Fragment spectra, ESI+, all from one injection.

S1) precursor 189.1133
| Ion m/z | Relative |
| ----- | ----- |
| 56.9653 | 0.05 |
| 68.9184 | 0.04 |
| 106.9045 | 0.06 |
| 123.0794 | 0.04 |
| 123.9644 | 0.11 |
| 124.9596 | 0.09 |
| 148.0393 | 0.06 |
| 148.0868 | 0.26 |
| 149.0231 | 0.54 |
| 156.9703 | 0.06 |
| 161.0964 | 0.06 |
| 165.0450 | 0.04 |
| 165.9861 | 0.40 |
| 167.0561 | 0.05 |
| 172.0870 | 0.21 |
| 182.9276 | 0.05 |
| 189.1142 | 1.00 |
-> Composition C10H13N4+; not identified further. A better scan would help confirm this. Retention 7.9 min.

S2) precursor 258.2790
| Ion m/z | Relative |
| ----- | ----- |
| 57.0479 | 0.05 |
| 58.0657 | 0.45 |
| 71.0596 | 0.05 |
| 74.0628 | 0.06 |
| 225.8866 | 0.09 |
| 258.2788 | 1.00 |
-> C16H36NO+; most likely C16H35NO as [M+H]+. No structure assigned. Retention 8.2 min.
Assigned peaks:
58.0657 C3H8N+
258.2788 C16H36NO+ (precursor)

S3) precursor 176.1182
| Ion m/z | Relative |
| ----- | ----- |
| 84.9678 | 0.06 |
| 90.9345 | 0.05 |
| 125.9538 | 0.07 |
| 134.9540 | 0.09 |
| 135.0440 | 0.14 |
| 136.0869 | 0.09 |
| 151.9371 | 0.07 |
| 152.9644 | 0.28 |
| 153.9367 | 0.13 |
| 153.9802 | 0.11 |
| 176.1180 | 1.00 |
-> Ion formula probably C10H14N3+. A better scan would help confirm this. Retention 7.8 min.

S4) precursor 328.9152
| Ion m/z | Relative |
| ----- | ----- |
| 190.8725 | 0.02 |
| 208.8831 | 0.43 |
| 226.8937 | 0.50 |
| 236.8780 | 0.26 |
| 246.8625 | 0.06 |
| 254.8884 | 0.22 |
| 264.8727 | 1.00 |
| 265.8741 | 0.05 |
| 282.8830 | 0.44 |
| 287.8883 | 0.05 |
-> Likely inorganic or metal-containing ion. Retention 7.8 min.

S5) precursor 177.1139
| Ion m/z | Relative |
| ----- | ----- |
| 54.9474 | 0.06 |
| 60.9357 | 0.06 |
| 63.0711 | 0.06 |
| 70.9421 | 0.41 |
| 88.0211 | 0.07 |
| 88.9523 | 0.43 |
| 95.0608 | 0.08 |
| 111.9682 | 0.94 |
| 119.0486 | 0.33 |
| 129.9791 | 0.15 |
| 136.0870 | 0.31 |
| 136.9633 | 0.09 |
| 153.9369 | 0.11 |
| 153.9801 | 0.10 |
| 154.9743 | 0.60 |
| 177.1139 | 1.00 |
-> Ion formula probably C9H13N4+. A better scan would help confirm this. Retention 7.8 min.

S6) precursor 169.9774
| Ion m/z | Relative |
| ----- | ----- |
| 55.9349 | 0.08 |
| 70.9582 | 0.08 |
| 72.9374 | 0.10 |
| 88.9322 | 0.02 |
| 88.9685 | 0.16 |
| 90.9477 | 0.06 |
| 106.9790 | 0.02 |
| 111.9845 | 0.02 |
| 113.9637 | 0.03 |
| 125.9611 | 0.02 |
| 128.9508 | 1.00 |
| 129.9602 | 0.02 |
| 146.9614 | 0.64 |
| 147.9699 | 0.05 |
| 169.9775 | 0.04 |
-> Likely inorganic or metal-containing ion. Retention 7.9 min.

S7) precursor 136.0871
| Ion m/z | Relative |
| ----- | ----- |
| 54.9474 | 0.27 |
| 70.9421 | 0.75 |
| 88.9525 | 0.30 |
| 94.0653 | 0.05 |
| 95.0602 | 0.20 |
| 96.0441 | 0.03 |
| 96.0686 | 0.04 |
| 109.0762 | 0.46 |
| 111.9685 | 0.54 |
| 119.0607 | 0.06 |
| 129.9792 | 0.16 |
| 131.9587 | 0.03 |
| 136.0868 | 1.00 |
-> Composition C7H10N3+; not identified further. A better scan would help confirm this. Retention 8.1 min.

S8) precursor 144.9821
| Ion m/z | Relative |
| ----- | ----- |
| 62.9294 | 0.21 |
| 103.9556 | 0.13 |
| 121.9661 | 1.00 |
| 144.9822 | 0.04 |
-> Likely inorganic or metal-containing ion. Retention 8.0 min.

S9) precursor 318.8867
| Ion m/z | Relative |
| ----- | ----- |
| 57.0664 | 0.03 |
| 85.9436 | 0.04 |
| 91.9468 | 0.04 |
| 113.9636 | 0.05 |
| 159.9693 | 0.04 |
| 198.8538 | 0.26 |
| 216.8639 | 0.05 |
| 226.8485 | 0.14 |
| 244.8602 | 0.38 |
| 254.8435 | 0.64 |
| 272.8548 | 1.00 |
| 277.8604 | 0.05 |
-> Likely inorganic or metal-containing ion. Retention 7.8 min.

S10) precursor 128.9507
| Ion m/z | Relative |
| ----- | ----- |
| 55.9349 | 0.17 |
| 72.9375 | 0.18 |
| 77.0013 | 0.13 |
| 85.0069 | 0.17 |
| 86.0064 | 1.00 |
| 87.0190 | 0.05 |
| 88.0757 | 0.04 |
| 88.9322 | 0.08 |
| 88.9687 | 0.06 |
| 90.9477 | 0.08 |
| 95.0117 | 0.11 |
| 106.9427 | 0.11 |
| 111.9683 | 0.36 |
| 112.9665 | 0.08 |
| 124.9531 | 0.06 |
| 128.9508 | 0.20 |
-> Likely inorganic or metal-containing ion. A better scan would help confirm this. Retention 8.1 min.

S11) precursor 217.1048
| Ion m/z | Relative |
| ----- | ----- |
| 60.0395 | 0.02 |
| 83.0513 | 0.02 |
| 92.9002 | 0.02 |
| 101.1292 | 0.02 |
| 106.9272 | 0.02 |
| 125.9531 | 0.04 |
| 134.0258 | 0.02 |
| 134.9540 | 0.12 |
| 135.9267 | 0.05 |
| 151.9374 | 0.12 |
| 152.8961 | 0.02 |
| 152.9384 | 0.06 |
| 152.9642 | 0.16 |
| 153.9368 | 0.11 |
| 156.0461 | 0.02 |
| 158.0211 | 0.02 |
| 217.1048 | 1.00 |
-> Likely inorganic or metal-containing ion. Retention 7.8 min.

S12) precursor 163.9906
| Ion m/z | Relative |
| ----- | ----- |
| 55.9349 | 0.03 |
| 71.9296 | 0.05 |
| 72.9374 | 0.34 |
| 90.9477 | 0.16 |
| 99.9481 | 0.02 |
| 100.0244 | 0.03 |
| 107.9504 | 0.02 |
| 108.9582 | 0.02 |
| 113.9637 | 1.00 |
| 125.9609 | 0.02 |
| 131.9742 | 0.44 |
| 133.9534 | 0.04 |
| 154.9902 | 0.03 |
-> Likely inorganic or metal-containing ion. Retention 7.9 min.

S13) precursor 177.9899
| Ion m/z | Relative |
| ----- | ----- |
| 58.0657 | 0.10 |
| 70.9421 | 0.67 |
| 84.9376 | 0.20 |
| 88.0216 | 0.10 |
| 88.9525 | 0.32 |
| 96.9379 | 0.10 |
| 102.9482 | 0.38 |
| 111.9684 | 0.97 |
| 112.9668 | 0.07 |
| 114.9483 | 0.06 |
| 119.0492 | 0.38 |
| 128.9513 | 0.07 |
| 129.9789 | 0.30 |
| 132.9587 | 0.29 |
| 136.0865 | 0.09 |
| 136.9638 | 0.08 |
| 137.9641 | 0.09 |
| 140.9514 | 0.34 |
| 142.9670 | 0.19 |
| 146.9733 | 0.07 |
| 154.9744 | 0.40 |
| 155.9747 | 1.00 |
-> Likely inorganic or metal-containing ion. Retention 7.9 min.

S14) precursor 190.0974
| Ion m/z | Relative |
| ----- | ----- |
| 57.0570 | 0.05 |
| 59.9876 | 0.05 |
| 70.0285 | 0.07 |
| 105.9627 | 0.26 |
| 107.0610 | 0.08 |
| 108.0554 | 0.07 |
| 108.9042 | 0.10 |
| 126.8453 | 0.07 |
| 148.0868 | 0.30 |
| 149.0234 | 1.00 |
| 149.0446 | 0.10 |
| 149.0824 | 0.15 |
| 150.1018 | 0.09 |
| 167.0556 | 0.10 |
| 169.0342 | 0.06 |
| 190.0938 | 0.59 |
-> Precursor loses C2H2O to 148.0868. Formula: undetermined. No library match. Retention 8.1 min.

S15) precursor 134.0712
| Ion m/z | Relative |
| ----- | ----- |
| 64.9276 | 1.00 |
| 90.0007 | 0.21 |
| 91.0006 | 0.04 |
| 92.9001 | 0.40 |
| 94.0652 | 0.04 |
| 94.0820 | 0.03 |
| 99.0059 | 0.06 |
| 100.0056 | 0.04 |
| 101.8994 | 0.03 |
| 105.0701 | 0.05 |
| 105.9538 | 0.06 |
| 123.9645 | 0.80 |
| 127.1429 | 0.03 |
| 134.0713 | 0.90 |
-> Composition C7H8N3+; not identified further. Much of the strong signal is not assigned to this ion. Retention 8.1 min.

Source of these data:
Mass spectrometer: Q Exactive
Run details: method: C18 reversed-phase UHPLC, Q Exactive, LC-MS/MS; run type: blank
Study: ONR - Primary - Standards
Repository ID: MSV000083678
